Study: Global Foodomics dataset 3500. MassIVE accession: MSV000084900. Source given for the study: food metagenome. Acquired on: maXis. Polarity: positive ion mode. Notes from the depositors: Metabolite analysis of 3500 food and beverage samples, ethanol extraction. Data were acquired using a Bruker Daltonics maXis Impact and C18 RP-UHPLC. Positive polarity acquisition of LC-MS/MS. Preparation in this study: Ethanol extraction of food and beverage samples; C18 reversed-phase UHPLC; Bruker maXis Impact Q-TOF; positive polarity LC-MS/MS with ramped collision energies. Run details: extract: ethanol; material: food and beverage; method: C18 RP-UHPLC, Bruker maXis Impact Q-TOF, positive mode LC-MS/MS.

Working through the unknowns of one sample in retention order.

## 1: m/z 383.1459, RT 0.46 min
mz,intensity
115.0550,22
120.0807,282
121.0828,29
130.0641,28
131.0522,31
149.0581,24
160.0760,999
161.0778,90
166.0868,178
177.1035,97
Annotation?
Fragments with one fitting formula: 166.0868 C9H12NO2+, 120.0807 C8H10N+.

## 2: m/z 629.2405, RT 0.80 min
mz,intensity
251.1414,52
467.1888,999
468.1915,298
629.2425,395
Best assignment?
C27H42NaO15+; most likely C27H42O15 as [M+Na]+. No structure assigned. A better scan would help confirm this.
Annotated peaks: 251.1414 C16H20NaO+; 467.1888 C21H32NaO10+; 629.2425 C27H42NaO15+ (precursor)

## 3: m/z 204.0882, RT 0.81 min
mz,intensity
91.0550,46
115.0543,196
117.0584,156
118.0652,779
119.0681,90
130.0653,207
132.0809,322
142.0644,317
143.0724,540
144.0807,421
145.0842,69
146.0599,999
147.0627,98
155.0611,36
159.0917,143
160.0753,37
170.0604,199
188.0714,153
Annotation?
Fragments with one fitting formula: 159.0917 C10H11N2+, 144.0807 C10H10N+, 132.0809 C9H10N+, 130.0653 C9H8N+.

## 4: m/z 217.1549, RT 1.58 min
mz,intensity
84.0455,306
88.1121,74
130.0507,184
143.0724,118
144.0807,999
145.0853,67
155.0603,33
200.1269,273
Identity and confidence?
Composition C10H21N2O3+; not identified further. A better scan would help confirm this. Much of the strong signal is not assigned to this ion.

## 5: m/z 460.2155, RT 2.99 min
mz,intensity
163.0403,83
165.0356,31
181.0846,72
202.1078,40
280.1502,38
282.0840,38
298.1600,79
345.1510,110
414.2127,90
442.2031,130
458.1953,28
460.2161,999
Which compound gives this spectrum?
Ion formula probably C19H35NNaO10+. This ion alone may not settle the call.

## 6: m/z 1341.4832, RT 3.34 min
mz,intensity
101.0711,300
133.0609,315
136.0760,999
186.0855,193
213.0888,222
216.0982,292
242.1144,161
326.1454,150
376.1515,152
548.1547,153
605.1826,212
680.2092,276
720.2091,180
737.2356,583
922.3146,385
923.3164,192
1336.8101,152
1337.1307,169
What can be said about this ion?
Fragments with one fitting formula: 136.0760 C8H10NO+, 101.0711 C4H9N2O+.

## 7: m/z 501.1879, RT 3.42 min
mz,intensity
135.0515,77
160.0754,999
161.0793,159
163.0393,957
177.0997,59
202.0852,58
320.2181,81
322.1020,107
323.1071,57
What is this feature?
Ion formula probably C25H29N2O9+. Class: Organooxygen compounds.
Annotated peaks: 160.0754 C10H10NO+; 163.0393 C9H7O3+; 322.1020 C11H18N2O9+•; 323.1071 C23H15O2+
Chance of each structure for C25H28N2O9 [M+H]+: O=C(C=Cc1ccc(O)c(O)c1)NCCc1c[nH]c2ccc(OC3OC(CO)C(O)C(O)C3O)cc12 (in silico) 0.14; something else 0.86

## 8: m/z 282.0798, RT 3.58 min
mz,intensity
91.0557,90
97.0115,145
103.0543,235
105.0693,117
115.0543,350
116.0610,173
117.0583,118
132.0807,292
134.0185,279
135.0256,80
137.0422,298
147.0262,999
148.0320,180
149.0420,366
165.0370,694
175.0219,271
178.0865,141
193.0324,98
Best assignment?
Ion formula probably C13H16NO4S+.
Annotated peaks: 97.0115 C5H5S+; 103.0543 C8H7+; 105.0693 C8H9+; 115.0543 C9H7+; 117.0583 C8H7N+•; 132.0807 C9H10N+; 134.0185 C8H6S+•; 135.0256 C8H7S+; 137.0422 C8H9S+; 147.0262 C9H7S+; 149.0420 C9H9S+; 165.0370 C9H9OS+; 175.0219 C10H7OS+; 178.0865 C10H12NO2+; 193.0324 C10H9O2S+ loss of C3H7NO2
